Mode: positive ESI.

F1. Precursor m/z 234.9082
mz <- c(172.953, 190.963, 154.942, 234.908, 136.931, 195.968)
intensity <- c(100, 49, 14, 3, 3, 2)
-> Reads as inorganic or metal-containing ion. Estimated probability 0.80. Observed at 3.9 min.

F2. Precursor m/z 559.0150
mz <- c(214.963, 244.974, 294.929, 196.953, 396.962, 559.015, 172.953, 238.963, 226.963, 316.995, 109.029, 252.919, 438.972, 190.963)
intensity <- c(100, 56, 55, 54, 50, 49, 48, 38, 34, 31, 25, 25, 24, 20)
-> Reads as inorganic or metal-containing ion. Estimated probability 0.80. Observed at 4.2 min.

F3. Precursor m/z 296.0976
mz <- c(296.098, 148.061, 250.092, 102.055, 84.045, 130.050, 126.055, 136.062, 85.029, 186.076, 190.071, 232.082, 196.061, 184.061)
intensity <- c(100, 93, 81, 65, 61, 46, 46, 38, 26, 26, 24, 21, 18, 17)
assignment <- c("precursor", "C5H10NO4+", "C9H16NO7+", "C4H8NO2+", "C4H6NO+", "C5H8NO3+", "C6H8NO2+", NA, "C4H5O2+", "C8H12NO4+", "C7H12NO5+", "C9H14NO6+", "C9H10NO4+", "C8H10NO4+")
-> Likely formula C10H17NO9 ([M+H]+, ion C10H18NO9+). Class: Carboxylic acids and derivatives. Estimated probability 0.74. Observed at 4.2 min.
Structure candidates for C10H17NO9 [M+H]+, most likely first: O=C(O)CCC(NCC(O)C(O)C(O)C(=O)O)C(=O)O (in silico), p=17%; something else, p=83%

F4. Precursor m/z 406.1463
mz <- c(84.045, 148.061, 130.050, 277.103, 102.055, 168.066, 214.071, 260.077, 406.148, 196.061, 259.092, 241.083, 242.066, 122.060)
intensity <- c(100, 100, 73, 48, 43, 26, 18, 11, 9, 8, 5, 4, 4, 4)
assignment <- c("C4H6NO+", "C5H10NO4+", "C5H8NO3+", "C10H17N2O7+", "C4H8NO2+", "C8H10NO3+", "C9H12NO5+", "C10H14NO7+", "precursor", "C9H10NO4+", "C10H15N2O6+", "C10H13N2O5+", "C10H12NO6+", "C7H8NO+")
-> [M+H]+ of C15H23N3O10; best candidate, uncertain: H-gamma-Glu-gamma-Glu-Glu-OH, NC(CCC(=O)NC(CCC(=O)NC(CCC(=O)O)C(=O)O)C(=O)O)C(=O)O. Class: Carboxylic acids and derivatives. Estimated probability 0.55. Observed at 4.2 min.
Structure candidates for C15H23N3O10 [M+H]+, most likely first: H-gamma-Glu-gamma-Glu-Glu-OH, NC(CCC(=O)NC(CCC(=O)NC(CCC(=O)O)C(=O)O)C(=O)O)C(=O)O, p=55%; H-Glu-Glu-Glu-OH, NC(CCC(=O)O)C(=O)NC(CCC(=O)O)C(=O)NC(CCC(=O)O)C(=O)O, p=6%; NC(CCC(=O)NC(CCC(=O)O)C(=O)NC(CCC(=O)O)C(=O)O)C(=O)O, p=5%; NC(CCC(=O)O)C(=O)NC(CCC(=O)NC(CCC(=O)O)C(=O)O)C(=O)O, p=3%; something else, p=31%

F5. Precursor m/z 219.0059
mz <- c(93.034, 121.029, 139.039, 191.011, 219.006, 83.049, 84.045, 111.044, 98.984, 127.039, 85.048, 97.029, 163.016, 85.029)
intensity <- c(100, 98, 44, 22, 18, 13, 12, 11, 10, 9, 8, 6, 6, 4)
assignment <- c("C6H5O+", "C7H5O2+", "C7H7O3+", "C6H8O5P+", "precursor", "C5H7O+", NA, "C6H7O2+", "H4O4P+", "C6H7O3+", NA, "C5H5O2+", "C5H8O4P+", "C4H5O2+")
-> Likely formula C7H7O6P ([M+H]+, ion C7H8O6P+). Estimated probability 0.71. Observed at 4.2 min.

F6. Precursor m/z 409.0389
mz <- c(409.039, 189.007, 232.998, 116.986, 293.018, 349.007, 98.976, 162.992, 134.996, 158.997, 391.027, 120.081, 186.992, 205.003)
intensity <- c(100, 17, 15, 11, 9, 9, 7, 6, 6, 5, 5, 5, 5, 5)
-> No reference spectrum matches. No confident formula. By mass alone: 120.081 C8H10N+. Commonly read as 120.081 (phenylalanine immonium), though other structures fit. Observed at 4.2 min.

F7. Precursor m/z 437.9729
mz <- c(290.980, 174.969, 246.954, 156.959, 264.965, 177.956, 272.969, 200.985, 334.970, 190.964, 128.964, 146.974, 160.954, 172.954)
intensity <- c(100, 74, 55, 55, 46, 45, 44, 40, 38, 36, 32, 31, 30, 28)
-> Reads as inorganic or metal-containing ion. Estimated probability 0.80. Observed at 3.6 min.

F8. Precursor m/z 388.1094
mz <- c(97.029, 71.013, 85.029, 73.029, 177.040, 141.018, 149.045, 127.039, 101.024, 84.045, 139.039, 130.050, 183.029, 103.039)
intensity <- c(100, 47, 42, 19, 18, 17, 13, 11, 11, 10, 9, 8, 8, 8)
assignment <- c("C5H5O2+", "C3H3O2+", "C4H5O2+", "C3H5O2+", "C6H9O6+", "C6H5O4+", "C5H9O5+", "C6H7O3+", "C4H5O3+", NA, "C7H7O3+", NA, "C8H7O5+", "C4H7O3+")
-> Tentatively Digalacturonate, O=C(O)C1OC(OC2C(C(=O)O)OC(O)C(O)C2O)C(O)C(O)C1O or a related isomer (C12H18O13, [M+NH4]+). Estimated probability 0.59. Observed at 4.1 min.
Structure candidates for C12H18O13 [M+NH4]+, most likely first: O=CC(O)C(O)C(O)C(O)C(=O)OC(C=O)C(O)C(O)C(O)C(=O)O, p=23%; Digalacturonate, O=C(O)C1OC(OC2C(C(=O)O)OC(O)C(O)C2O)C(O)C(O)C1O, p=17%; something else, p=60%

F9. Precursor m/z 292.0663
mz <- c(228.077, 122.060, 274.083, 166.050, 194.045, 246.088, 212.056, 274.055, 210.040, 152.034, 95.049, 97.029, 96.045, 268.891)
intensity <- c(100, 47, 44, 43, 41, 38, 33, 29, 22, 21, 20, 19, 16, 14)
assignment <- c(NA, "C7H8NO+", NA, "C8H8NO3+", "C9H8NO4+", NA, "C9H10NO5+", "C10H12NO8+", "C9H8NO5+", "C7H6NO3+", "C6H7O+", "C5H5O2+", "C5H6NO+", NA)
-> Tentative composition C10H14NO9+. Estimated probability 0.53. Observed at 4.0 min.

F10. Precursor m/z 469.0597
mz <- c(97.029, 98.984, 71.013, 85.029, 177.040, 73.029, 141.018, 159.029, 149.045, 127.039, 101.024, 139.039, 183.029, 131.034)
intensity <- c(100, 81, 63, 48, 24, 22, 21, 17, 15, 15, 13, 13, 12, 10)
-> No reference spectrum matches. Formula candidates: C17H18NaO14+ (94% of fragment height). By mass alone: 159.029 C6H7O5+, 139.039 C7H7O3+, 127.039 C6H7O3+, 101.024 C4H5O3+, 97.029 C5H5O2+, 85.029 C4H5O2+, 73.029 C3H5O2+, 71.013 C3H3O2+. Observed at 3.7 min.

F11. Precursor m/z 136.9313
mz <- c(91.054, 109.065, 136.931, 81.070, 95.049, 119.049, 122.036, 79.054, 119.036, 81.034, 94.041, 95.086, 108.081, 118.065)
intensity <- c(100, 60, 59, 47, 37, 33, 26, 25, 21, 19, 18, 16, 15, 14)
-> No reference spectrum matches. No confident formula. Observed at 3.9 min.

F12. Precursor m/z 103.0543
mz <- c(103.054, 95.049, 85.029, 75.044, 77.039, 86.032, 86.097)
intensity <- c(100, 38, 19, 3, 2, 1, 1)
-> Tentative composition C8H7+. A better scan would help confirm this. Observed at 3.9 min.

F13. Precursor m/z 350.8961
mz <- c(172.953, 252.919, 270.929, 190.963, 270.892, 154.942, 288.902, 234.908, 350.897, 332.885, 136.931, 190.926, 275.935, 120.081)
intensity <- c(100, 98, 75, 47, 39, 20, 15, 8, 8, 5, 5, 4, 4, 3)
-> Reads as inorganic or metal-containing ion. Estimated probability 0.80. Observed at 3.9 min.

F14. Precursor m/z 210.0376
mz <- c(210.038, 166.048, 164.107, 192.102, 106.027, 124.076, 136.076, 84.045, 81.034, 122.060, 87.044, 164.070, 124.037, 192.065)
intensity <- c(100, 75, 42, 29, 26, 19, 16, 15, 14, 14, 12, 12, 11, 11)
assignment <- c("precursor", "C6H9NNaO3+", NA, NA, "C4H5NNaO+", NA, NA, "C4H6NO+", "C5H5O+", NA, "C4H7O2+", NA, "C4H7NNaO2+", NA)
-> Likely formula C7H9NO5 ([M+Na]+, ion C7H9NNaO5+). Estimated probability 0.77. Observed at 3.9 min.

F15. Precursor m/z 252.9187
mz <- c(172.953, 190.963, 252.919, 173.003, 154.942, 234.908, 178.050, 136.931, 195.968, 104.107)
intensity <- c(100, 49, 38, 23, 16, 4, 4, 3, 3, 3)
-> Reads as inorganic or metal-containing ion. Estimated probability 0.80. Observed at 3.8 min.

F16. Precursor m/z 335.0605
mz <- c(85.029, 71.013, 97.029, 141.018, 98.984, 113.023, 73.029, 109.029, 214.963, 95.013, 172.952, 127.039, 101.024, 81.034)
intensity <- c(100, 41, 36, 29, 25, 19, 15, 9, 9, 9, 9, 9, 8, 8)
assignment <- c("C4H5O2+", "C3H3O2+", "C5H5O2+", "C6H5O4+", NA, "C5H5O3+", "C3H5O2+", "C6H5O2+", NA, "C5H3O2+", NA, "C6H7O3+", "C4H5O3+", "C5H5O+")
-> Tentative composition C12H15O11+. Estimated probability 0.50. Observed at 4.2 min.

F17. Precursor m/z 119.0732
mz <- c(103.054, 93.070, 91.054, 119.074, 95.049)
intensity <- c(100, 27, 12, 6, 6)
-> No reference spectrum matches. No confident formula. By mass alone: 103.054 C8H7+, 91.054 C7H7+. Observed at 3.6 min.

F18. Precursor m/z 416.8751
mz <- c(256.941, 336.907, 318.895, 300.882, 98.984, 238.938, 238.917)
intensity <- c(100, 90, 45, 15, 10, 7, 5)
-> Reads as inorganic or metal-containing ion. Estimated probability 0.80. Observed at 3.8 min.

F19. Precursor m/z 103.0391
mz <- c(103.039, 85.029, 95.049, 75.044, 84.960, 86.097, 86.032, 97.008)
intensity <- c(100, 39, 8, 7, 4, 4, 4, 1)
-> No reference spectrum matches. No confident formula. Neutral losses: H2O to 85.029, CO to 75.044. By mass alone: 85.029 C4H5O2+, 75.044 C3H7O2+. Observed at 4.1 min.

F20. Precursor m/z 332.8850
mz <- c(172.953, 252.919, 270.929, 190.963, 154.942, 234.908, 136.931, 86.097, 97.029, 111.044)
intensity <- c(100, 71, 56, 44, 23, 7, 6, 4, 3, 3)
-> Reads as inorganic or metal-containing ion. Estimated probability 0.80. Observed at 3.8 min.

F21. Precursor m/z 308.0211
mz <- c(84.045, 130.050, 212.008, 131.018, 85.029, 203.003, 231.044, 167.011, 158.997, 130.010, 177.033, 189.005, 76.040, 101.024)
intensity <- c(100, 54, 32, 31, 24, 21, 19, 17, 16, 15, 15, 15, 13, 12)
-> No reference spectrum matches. No confident formula. By mass alone: 101.024 C4H5O3+, 85.029 C4H5O2+, 84.045 C4H6NO+, 76.040 C2H6NO2+. Commonly read as 84.045 (glutamate or glutamine fragment), though other structures fit. Observed at 3.6 min.

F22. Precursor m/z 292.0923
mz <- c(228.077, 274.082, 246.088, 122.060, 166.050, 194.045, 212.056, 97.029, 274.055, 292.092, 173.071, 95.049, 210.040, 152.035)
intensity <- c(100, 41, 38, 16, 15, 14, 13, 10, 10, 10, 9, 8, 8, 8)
assignment <- c("C12H10N3O2+", "C13H12N3O4+", "C12H12N3O3+", "C7H8NO+", "C8H8NO3+", "C9H8NO4+", "C9H10NO5+", "C5H5O2+", NA, "precursor", "C10H9N2O+", "C6H7O+", "C9H8NO5+", "C7H6NO3+")
-> Tentative composition C13H14N3O5+. Estimated probability 0.74. Observed at 4.1 min.

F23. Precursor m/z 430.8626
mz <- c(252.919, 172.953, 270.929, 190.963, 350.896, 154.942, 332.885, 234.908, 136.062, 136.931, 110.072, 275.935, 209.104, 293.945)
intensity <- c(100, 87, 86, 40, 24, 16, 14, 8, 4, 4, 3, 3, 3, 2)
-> Reads as inorganic or metal-containing ion. Estimated probability 0.80. Observed at 4.0 min.

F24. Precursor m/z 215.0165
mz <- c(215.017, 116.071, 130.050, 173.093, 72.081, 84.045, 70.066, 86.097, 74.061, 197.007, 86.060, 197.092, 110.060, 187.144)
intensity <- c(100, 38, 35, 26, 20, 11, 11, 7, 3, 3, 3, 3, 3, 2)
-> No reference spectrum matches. No confident formula. Observed at 3.6 min.

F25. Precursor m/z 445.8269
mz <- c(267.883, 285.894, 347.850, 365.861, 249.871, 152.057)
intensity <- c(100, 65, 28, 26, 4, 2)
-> Reads as inorganic or metal-containing ion. Estimated probability 0.80. Observed at 3.9 min.

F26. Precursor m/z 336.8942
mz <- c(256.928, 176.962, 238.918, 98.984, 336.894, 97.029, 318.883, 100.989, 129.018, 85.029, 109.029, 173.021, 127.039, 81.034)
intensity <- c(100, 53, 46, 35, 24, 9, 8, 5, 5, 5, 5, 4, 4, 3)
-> Reads as inorganic or metal-containing ion. Estimated probability 0.80. Observed at 3.8 min.

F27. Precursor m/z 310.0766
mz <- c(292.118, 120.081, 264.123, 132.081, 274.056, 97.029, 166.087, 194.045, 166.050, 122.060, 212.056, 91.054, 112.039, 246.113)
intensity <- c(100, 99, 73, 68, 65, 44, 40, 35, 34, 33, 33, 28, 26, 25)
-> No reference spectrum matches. No confident formula. Neutral losses: 2 H2O to 274.056. By mass alone: 132.081 C9H10N+, 122.060 C7H8NO+, 120.081 C8H10N+, 112.039 C5H6NO2+, 97.029 C5H5O2+, 91.054 C7H7+. Commonly read as 120.081 (phenylalanine immonium), 91.054 (benzyl or tropylium), though other structures fit. Observed at 3.9 min.

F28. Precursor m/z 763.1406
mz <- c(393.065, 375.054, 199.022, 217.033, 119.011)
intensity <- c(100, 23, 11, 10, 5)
assignment <- c("C12H18NaO13+", "C12H16NaO12+", "C6H8NaO6+", "C6H10NaO7+", "C5H4NaO2+")
-> Tentative composition C24H36NaO26+. Estimated probability 0.81. Observed at 4.1 min.

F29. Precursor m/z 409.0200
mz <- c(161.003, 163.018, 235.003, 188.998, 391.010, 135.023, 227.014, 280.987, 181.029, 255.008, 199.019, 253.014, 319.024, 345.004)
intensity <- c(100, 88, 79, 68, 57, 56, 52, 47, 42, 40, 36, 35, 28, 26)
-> Reads as metal adduct ion. Estimated probability 0.65. Observed at 3.6 min.

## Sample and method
Sample origin: Solanum lycopersicum
MS platform: Q Exactive
Material: Seed
Method: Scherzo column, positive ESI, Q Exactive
Extract: methanol-water (1:1)
Project: Tomato Endophyte Positive Mode
